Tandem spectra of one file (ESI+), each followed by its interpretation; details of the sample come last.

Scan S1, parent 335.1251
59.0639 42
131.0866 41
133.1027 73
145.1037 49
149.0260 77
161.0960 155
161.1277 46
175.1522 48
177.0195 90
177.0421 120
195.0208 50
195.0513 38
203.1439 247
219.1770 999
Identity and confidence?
Best ion formula, uncertain: C19H20NaO4+. This ion alone may not settle the call. Some main peaks are unassigned, so the spectrum may be mixed. Retention 315 s.

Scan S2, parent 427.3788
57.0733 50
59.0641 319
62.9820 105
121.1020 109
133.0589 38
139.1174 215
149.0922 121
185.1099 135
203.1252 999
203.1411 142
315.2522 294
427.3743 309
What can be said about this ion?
Ion C26H51O4+, likely [M+H]+ of C26H50O4; structure open. Retention 318 s.

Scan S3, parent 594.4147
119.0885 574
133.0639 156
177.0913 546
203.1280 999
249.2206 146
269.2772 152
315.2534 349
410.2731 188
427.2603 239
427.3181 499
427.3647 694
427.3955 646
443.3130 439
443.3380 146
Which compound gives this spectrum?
No annotation. Retention 318 s.

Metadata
Organism or sample type: Mus musculus
This injection: time: 1 year old; genotype: ABCA1/ABCG1 double knockout, macrophage specific (LysM Cre); method: QTOF positive mode; sex: female; material: retinal tissue
Dataset: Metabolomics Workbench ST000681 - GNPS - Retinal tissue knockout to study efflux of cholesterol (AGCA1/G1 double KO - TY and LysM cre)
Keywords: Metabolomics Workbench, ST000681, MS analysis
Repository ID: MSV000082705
